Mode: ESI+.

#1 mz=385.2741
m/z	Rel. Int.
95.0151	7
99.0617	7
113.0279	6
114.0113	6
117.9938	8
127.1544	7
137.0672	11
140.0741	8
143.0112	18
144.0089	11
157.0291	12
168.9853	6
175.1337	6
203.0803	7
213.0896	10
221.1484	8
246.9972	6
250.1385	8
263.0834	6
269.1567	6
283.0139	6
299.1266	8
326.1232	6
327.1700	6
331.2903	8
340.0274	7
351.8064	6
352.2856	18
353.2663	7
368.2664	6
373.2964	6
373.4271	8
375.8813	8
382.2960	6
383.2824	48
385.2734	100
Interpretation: Tentative composition C25H37O3+. Observed at 9.7 min.

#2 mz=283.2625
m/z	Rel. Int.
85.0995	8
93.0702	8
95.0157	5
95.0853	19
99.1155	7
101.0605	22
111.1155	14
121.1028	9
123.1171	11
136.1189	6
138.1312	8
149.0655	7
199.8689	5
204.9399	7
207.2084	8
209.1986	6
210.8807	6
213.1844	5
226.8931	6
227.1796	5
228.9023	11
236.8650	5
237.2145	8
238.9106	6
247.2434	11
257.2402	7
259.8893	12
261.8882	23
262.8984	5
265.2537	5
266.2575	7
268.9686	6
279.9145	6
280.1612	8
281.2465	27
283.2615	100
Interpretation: The ion is C18H35O2+. Observed at 9.8 min.

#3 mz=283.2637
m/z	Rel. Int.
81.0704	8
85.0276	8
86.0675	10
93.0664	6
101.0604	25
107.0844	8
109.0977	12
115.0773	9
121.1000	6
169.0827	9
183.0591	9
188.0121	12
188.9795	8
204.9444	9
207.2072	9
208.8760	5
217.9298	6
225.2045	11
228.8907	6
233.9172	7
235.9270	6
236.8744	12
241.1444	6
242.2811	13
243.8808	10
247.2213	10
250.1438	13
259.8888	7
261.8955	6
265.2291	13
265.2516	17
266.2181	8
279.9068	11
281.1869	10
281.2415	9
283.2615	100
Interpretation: The ion is C18H35O2+. Observed at 9.8 min.

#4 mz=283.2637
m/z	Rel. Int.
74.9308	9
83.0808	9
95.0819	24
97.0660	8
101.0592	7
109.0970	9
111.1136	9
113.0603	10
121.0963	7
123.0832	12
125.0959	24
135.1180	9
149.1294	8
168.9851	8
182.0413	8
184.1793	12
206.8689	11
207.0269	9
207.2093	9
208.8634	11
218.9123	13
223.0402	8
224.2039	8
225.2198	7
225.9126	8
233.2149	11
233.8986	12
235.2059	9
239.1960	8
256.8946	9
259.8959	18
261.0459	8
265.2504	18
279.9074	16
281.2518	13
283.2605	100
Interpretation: Tentative composition C18H35O2+. Observed at 9.8 min.

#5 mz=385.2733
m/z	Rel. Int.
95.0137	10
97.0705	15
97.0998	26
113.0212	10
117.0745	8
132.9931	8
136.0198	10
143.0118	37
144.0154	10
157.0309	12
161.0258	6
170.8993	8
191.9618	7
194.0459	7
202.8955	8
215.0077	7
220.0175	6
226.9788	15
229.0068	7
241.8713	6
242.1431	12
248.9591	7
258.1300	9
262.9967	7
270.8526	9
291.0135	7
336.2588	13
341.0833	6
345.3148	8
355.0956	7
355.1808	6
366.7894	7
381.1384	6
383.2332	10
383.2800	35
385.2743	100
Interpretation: Low-mass fragments fit 97.0998 C7H13+, 95.0137 C5H3O2+. Formula: undetermined. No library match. Observed at 9.8 min.

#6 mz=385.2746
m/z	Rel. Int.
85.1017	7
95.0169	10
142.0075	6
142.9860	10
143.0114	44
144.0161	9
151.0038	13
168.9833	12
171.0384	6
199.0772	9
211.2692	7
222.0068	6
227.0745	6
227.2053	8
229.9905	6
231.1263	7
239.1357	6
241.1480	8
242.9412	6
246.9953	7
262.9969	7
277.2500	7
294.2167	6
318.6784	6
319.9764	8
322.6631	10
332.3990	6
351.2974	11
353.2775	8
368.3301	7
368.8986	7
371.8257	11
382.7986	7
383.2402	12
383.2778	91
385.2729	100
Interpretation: Low-mass fragments fit 171.0384 C6H7N2O4+, 85.1017 C6H13+. Formula: undetermined. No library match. Observed at 9.8 min.

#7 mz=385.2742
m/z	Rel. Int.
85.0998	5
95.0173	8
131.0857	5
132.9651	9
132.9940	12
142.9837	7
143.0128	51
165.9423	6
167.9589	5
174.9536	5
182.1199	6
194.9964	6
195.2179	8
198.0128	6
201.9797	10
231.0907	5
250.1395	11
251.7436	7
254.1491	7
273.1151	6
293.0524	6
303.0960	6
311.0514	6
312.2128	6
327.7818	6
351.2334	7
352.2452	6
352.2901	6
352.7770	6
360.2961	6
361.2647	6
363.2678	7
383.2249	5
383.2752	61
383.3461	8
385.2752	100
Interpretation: Low-mass fragments fit 131.0857 C10H11+, 85.0998 C6H13+. Formula: undetermined. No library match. Observed at 9.9 min.

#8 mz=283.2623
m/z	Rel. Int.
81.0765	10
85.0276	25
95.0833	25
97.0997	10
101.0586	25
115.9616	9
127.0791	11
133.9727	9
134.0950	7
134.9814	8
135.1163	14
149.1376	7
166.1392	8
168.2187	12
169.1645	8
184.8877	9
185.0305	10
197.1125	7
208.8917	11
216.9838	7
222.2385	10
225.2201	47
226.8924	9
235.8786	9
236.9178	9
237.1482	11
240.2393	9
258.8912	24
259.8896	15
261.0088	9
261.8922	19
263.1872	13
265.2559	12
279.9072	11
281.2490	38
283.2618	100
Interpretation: The ion is C18H35O2+. Observed at 10.0 min.

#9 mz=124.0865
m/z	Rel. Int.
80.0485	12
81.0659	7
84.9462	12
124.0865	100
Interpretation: Ion C6H10N3+, likely [M+H]+ of C6H9N3; structure open. Observed at 10.0 min.

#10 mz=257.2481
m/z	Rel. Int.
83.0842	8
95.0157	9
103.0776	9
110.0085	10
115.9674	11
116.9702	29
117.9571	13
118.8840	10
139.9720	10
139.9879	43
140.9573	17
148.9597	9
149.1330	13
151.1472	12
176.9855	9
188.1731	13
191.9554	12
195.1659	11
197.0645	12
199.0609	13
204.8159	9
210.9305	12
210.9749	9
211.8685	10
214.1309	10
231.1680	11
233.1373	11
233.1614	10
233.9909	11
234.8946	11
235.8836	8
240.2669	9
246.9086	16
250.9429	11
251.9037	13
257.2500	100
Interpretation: Low-mass fragments fit 83.0842 C6H11+. Formula: undetermined. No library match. Observed at 10.0 min.

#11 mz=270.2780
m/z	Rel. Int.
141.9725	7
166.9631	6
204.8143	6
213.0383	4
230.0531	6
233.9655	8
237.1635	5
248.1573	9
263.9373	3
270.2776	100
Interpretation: Tentative composition C17H36NO+. This scan alone may not settle the call. Observed at 10.0 min.

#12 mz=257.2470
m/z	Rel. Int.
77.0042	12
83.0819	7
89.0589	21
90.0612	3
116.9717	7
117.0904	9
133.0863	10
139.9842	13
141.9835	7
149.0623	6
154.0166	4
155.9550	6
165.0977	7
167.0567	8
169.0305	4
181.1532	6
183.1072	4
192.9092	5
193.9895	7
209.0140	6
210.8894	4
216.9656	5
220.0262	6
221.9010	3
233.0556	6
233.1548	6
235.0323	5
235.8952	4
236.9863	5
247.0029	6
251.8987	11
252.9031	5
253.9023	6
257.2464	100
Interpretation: Tentative composition C16H33O2+. Observed at 10.1 min.

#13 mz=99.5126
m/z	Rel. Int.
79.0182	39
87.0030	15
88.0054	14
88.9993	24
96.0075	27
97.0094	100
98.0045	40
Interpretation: Formula: undetermined. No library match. Observed at 10.1 min.

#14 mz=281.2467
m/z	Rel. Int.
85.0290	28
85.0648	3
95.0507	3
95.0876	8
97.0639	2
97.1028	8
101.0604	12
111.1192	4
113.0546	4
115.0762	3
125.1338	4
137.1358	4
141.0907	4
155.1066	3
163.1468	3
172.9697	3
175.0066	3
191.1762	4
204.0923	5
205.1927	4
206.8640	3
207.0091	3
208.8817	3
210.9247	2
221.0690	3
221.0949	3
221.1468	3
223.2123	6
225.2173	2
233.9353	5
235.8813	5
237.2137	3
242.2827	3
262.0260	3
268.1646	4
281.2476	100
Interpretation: Tentative composition C18H33O2+. Observed at 10.1 min.

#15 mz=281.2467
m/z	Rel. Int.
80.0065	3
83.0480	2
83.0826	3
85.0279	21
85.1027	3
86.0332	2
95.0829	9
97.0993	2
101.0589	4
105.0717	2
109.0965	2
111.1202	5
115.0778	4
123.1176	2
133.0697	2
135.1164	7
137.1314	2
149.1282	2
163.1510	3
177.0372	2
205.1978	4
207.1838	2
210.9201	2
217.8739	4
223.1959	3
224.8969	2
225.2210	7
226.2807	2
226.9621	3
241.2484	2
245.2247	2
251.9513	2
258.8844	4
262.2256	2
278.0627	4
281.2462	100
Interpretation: Tentative composition C18H33O2+. Observed at 10.1 min.

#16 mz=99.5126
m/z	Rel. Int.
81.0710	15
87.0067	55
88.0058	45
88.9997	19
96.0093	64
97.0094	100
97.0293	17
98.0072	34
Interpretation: Formula: undetermined. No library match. Observed at 10.1 min.

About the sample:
MS platform: maXis
Run details: run type: blank
Dataset: CalTech murine model autism study
Tags: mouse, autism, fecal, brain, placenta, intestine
